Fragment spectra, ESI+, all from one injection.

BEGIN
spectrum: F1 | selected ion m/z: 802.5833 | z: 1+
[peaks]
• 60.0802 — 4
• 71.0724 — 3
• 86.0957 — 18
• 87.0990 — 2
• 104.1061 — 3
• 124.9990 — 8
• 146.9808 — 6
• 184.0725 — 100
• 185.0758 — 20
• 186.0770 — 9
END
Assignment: Best ion formula, uncertain: C44H83NO9P+. What was isolated is the M+2 isotope of that ion. Estimated probability 0.74. RT = 15.0 min

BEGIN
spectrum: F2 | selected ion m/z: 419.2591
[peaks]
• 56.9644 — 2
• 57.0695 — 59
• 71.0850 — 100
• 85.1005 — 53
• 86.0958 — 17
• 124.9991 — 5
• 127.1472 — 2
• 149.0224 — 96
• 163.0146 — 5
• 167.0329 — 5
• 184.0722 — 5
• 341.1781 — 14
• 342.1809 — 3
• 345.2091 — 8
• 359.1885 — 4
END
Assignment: Small ions: 86.0958 C5H12N+, 85.1005 C6H13+, 71.0850 C5H11+, 57.0695 C4H9+. No confident formula. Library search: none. RT = 15.0 min

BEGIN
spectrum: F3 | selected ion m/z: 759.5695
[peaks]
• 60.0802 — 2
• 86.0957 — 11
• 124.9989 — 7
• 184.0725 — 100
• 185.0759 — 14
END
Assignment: A weak lead: PC 34:2, C42H80NO8P, [M+H]+. What was isolated is the M+1 isotope of that ion. Estimated probability 0.50. RT = 15.0 min

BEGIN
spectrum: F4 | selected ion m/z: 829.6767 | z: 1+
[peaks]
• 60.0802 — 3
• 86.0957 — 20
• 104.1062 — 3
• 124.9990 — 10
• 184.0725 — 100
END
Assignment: Best ion formula, uncertain: C47H94N2O7P+. Estimated probability 0.64. RT = 15.0 min.
Annotated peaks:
- m/z 184.0725 C5H15NO4P+
- m/z 124.9990 C2H6O4P+
- m/z 86.0957 C5H12N+

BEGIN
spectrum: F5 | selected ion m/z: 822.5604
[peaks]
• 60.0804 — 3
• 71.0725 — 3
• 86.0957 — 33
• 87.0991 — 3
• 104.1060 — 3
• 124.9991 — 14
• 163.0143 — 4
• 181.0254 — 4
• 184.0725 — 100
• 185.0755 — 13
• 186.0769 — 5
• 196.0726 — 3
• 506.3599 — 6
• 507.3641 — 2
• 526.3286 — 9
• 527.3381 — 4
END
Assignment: Likely formula C46H80NO9P ([M+H]+, ion C46H81NO9P+). Likely class: Glycerophospholipids. Estimated probability 0.89. RT = 15.1 min.
Annotated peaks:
- m/z 184.0725 C5H15NO4P+
- m/z 124.9991 C2H6O4P+
- m/z 86.0957 C5H12N+

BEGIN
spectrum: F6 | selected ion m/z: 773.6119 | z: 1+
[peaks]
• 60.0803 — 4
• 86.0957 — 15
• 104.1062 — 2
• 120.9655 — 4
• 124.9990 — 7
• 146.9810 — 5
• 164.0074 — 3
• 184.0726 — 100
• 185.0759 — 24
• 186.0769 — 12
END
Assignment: Probably SM 38:2;O3, C43H85N2O7P, as [M+H]+. Estimated probability 0.84. RT = 15.0 min.
Annotated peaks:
- m/z 184.0726 C5H15NO4P+
- m/z 124.9990 C2H6O4P+
- m/z 86.0957 C5H12N+

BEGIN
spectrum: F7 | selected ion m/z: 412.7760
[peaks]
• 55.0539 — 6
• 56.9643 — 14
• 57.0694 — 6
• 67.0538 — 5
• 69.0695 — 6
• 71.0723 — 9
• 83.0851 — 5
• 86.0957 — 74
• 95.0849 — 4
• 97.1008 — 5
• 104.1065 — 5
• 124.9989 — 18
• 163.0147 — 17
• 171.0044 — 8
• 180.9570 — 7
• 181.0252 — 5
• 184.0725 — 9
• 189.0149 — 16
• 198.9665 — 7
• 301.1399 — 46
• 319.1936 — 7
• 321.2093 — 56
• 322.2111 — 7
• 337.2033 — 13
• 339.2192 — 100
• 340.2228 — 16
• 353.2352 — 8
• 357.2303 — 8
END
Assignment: Small ions: 86.0957 C5H12N+, 83.0851 C6H11+, 69.0695 C5H9+, 67.0538 C5H7+, 57.0694 C4H9+, 55.0539 C4H7+. No confident formula. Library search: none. RT = 14.9 min

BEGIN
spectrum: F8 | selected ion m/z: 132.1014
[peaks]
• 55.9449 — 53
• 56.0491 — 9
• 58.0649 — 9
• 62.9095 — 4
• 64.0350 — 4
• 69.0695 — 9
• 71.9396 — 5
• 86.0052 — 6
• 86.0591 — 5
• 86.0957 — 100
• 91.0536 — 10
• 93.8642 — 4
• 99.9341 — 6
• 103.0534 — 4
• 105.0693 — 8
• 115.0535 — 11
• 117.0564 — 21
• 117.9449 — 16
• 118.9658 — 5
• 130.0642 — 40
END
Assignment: Likely formula C6H13NO2 ([M+H]+, ion C6H14NO2+). RT = 15.1 min

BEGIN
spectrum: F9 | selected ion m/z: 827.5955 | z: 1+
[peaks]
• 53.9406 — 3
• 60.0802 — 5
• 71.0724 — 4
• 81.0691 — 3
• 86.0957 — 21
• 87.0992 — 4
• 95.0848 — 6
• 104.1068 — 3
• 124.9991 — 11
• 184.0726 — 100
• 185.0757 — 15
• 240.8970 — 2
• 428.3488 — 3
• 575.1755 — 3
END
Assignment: Small ions: 95.0848 C7H11+, 86.0957 C5H12N+, 60.0802 C3H10N+. No confident formula. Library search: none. RT = 15.1 min

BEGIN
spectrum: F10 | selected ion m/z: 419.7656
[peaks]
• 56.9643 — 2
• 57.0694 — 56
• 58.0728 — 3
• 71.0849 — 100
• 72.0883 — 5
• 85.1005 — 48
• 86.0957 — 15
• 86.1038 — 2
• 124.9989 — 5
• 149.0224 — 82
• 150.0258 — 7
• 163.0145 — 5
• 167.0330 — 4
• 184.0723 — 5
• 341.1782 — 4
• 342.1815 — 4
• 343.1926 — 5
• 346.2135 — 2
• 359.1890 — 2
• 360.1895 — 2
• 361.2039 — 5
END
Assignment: Small ions: 86.0957 C5H12N+, 85.1005 C6H13+, 71.0849 C5H11+, 57.0694 C4H9+. No confident formula. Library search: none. RT = 14.9 min

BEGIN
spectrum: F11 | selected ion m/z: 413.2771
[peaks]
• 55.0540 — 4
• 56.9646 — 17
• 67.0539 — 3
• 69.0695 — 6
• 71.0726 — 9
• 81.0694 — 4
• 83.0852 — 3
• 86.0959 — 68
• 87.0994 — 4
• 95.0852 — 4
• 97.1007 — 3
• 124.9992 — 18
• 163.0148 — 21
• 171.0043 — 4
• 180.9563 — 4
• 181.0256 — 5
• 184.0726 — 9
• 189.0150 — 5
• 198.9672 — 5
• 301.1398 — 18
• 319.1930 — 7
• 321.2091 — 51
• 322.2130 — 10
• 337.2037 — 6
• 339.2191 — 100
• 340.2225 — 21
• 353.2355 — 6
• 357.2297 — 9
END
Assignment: Small ions: 86.0959 C5H12N+, 69.0695 C5H9+. No confident formula. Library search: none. RT = 15.0 min

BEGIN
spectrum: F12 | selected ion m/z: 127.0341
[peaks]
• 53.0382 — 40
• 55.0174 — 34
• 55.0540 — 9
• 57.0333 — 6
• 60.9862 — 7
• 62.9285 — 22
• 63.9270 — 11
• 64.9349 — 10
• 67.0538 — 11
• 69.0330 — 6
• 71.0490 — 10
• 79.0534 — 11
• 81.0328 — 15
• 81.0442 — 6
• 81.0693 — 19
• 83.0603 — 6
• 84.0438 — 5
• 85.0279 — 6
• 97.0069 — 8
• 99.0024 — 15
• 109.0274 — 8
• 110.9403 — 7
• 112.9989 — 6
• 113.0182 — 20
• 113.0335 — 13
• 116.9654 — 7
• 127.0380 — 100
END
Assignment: Precursor loses C2H4 to 99.0024. Small ions: 53.0382 C4H5+. No confident formula. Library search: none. RT = 15.0 min

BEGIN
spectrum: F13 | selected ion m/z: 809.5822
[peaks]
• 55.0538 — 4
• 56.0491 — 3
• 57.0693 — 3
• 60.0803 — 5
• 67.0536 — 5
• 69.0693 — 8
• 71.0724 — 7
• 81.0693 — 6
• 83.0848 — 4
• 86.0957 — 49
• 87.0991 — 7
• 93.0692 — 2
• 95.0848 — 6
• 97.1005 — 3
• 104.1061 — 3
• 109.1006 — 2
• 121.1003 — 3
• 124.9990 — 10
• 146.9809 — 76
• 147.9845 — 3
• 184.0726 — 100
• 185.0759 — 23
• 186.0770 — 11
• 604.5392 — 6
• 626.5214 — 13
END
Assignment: Best ion formula, uncertain: C44H84NNaO8P+. What was isolated is the M+1 isotope of that ion. Estimated probability 0.71. RT = 14.9 min

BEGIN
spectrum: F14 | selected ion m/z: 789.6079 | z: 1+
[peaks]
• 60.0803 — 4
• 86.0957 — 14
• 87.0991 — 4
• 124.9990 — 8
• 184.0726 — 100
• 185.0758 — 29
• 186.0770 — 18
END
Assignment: A weak lead: PC 33:0, C41H82NO8P, [M+CH3CN+H]+. This ion alone may not settle the call. Estimated probability 0.52. RT = 14.9 min.
Annotated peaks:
- m/z 184.0726 C5H15NO4P+
- m/z 124.9990 C2H6O4P+
- m/z 86.0957 C5H12N+
- m/z 60.0803 C3H10N+

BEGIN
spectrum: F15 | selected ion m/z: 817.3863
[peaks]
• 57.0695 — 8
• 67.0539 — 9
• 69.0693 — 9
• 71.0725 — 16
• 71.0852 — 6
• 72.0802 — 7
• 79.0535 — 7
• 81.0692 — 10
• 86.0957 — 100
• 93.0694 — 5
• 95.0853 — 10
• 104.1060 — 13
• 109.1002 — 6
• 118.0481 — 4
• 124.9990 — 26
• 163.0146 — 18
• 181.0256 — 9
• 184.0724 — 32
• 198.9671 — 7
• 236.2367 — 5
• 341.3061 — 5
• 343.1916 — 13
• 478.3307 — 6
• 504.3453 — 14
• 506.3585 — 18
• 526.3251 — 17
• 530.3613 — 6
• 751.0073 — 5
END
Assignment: Small ions: 109.1002 C8H13+, 104.1060 C5H14NO+, 95.0853 C7H11+, 86.0957 C5H12N+, 81.0692 C6H9+, 79.0535 C6H7+, 72.0802 C4H10N+, 71.0852 C5H11+, 69.0693 C5H9+, 67.0539 C5H7+, 57.0695 C4H9+. No confident formula. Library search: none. RT = 15.1 min

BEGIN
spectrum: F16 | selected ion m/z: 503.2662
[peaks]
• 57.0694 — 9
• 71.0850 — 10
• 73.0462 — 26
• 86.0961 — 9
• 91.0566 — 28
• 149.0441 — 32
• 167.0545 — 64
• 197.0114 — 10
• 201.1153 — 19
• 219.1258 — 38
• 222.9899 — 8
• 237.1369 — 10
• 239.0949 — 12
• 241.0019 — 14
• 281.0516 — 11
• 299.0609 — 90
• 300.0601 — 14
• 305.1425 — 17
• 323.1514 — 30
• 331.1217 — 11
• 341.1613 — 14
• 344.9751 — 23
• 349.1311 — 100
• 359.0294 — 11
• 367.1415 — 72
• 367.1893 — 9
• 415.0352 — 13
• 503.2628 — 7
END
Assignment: Small ions: 86.0961 C5H12N+, 71.0850 C5H11+, 57.0694 C4H9+. No confident formula. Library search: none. RT = 15.0 min

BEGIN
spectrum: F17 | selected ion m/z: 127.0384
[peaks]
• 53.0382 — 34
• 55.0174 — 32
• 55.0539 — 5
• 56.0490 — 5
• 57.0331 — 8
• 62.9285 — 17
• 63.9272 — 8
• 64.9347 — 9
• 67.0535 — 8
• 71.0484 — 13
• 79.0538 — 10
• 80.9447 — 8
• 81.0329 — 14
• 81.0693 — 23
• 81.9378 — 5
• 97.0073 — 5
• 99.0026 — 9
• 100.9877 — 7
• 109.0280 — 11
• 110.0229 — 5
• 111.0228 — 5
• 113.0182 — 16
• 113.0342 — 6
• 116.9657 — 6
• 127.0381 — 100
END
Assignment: The ion is C6H7O3+. RT = 15.1 min

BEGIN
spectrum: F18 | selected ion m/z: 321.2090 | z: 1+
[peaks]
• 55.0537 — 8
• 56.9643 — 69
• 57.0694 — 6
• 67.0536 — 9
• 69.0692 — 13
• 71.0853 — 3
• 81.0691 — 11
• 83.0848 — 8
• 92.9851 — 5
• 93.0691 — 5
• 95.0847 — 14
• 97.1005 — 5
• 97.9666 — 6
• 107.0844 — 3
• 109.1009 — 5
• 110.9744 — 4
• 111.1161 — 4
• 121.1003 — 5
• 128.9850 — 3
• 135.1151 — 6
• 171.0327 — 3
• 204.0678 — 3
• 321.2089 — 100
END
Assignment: Small ions: 121.1003 C9H13+, 111.1161 C8H15+, 109.1009 C8H13+, 97.1005 C7H13+, 95.0847 C7H11+, 93.0691 C7H9+, 83.0848 C6H11+, 81.0691 C6H9+, 69.0692 C5H9+, 67.0536 C5H7+, 57.0694 C4H9+, 55.0537 C4H7+. No confident formula. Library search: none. RT = 15.0 min

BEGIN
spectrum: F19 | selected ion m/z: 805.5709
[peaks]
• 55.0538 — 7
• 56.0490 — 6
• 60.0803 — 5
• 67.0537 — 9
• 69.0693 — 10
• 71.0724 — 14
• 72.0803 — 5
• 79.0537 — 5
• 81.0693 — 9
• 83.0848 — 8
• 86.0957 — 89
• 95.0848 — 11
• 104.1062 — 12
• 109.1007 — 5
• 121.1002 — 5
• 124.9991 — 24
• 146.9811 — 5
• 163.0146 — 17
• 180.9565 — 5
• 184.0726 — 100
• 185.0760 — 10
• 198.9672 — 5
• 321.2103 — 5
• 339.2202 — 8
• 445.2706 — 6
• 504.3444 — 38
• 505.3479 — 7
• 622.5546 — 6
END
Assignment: Small ions: 104.1062 C5H14NO+, 95.0848 C7H11+, 86.0957 C5H12N+, 83.0848 C6H11+, 81.0693 C6H9+, 79.0537 C6H7+, 69.0693 C5H9+, 67.0537 C5H7+, 56.0490 C3H6N+, 55.0538 C4H7+. No confident formula. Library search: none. RT = 15.0 min

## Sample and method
Species: Homo sapiens
Instrument: Orbitrap Fusion Lumos
Preparation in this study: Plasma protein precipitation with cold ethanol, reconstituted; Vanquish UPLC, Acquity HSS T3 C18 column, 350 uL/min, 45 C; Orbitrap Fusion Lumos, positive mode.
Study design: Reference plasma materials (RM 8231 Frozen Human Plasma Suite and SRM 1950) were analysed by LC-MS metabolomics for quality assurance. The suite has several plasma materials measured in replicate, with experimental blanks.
This injection: method: C18 HSS T3, positive mode; extract: cold ethanol protein precipitation; material: plasma (NIST RM 8231 suite); group: suite 3 material B
Data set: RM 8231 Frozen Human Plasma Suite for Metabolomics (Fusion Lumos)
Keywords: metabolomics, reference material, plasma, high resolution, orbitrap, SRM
